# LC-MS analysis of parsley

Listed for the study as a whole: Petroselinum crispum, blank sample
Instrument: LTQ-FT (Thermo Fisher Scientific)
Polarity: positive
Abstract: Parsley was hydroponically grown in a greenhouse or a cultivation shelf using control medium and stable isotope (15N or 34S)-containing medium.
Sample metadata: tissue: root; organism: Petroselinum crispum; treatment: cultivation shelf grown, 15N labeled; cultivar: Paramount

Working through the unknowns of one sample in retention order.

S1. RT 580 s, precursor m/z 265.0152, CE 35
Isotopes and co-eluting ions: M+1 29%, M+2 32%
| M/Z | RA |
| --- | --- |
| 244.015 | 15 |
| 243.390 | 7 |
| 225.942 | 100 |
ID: Reads as inorganic or metal-containing ion. This scan alone may not settle the call.

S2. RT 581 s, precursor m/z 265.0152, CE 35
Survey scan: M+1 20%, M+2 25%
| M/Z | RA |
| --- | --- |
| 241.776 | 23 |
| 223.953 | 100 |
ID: Reads as inorganic or metal-containing ion. This scan alone may not settle the call.

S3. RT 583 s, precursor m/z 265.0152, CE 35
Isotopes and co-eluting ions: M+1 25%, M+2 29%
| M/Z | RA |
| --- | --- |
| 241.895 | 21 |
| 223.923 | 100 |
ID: Reads as inorganic or metal-containing ion. This scan alone may not settle the call.

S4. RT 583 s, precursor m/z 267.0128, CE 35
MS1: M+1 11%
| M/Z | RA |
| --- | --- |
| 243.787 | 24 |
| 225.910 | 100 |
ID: Reads as inorganic or metal-containing ion. This scan alone may not settle the call.

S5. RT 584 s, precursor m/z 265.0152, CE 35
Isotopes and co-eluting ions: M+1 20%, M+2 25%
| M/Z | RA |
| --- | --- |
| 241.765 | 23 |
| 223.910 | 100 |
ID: Reads as inorganic or metal-containing ion. This scan alone may not settle the call.

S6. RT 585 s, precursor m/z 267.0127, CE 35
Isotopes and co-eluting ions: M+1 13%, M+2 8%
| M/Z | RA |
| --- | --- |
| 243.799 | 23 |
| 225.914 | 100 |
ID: Reads as inorganic or metal-containing ion. This scan alone may not settle the call.

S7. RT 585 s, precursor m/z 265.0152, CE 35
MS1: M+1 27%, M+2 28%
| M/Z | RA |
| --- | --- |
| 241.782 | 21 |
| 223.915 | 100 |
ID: Reads as inorganic or metal-containing ion. This scan alone may not settle the call.

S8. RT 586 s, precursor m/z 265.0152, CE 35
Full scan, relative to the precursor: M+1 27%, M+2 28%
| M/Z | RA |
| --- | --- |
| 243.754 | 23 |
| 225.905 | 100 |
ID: Reads as inorganic or metal-containing ion. This scan alone may not settle the call.

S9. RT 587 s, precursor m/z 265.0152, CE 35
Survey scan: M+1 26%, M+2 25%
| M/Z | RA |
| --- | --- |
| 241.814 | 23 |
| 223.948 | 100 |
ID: Reads as inorganic or metal-containing ion. This scan alone may not settle the call.

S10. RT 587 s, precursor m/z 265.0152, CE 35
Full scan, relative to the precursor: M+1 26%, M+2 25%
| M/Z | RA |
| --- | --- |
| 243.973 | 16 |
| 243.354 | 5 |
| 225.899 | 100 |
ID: Reads as inorganic or metal-containing ion. This scan alone may not settle the call.

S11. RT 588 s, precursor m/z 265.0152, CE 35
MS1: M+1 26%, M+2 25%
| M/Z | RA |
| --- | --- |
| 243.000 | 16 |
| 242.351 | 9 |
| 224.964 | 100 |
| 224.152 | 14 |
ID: Reads as inorganic or metal-containing ion. This scan alone may not settle the call.

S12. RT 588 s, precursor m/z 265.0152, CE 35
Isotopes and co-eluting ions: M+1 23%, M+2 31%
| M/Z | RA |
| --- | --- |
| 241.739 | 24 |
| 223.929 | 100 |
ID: Reads as inorganic or metal-containing ion. This scan alone may not settle the call.

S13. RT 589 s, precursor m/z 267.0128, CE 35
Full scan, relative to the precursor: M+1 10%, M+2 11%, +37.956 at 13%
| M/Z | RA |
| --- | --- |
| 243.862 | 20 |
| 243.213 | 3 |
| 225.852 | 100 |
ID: Reads as inorganic or metal-containing ion. This scan alone may not settle the call.

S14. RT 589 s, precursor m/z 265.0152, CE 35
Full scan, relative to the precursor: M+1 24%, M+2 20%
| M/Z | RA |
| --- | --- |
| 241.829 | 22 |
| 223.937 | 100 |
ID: Reads as inorganic or metal-containing ion. This scan alone may not settle the call.

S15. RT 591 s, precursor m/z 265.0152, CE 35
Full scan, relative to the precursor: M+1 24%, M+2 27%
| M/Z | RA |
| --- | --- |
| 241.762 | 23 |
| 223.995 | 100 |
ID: Reads as inorganic or metal-containing ion. This scan alone may not settle the call.

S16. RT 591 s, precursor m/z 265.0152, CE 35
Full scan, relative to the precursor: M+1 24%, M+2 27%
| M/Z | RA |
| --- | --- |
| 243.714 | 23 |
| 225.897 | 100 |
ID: Reads as inorganic or metal-containing ion. This scan alone may not settle the call.

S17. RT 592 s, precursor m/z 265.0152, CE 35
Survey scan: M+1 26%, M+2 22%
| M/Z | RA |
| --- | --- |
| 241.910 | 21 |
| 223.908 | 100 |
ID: Reads as inorganic or metal-containing ion. This scan alone may not settle the call.

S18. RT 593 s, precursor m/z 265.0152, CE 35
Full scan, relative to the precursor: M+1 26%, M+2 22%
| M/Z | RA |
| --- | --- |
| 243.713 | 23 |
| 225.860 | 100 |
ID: Reads as inorganic or metal-containing ion. This scan alone may not settle the call.

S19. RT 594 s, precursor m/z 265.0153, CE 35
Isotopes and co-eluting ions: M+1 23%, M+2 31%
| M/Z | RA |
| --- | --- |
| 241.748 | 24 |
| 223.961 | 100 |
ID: Reads as inorganic or metal-containing ion. This scan alone may not settle the call.

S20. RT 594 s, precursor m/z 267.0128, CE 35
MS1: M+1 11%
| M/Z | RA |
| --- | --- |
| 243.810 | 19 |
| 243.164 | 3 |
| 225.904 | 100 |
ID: Reads as inorganic or metal-containing ion.

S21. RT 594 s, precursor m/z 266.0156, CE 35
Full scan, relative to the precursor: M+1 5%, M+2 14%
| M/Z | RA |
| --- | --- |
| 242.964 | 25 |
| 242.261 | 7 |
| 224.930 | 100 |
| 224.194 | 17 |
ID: Reads as inorganic or metal-containing ion.

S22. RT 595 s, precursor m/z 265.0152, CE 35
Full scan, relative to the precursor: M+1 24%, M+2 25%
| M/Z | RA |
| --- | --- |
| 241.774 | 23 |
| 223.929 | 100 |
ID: Reads as inorganic or metal-containing ion. This scan alone may not settle the call.

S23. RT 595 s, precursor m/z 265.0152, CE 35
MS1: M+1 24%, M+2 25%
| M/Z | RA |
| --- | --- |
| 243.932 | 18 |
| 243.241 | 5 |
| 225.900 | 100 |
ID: Reads as inorganic or metal-containing ion. This scan alone may not settle the call.

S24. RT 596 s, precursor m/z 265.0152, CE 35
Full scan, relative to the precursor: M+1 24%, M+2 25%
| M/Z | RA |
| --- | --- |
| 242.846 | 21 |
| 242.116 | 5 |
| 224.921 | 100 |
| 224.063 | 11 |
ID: Reads as inorganic or metal-containing ion.

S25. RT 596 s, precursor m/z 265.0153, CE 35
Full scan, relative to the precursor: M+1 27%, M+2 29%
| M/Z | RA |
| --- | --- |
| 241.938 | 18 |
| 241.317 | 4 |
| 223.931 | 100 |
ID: Reads as inorganic or metal-containing ion. This scan alone may not settle the call.
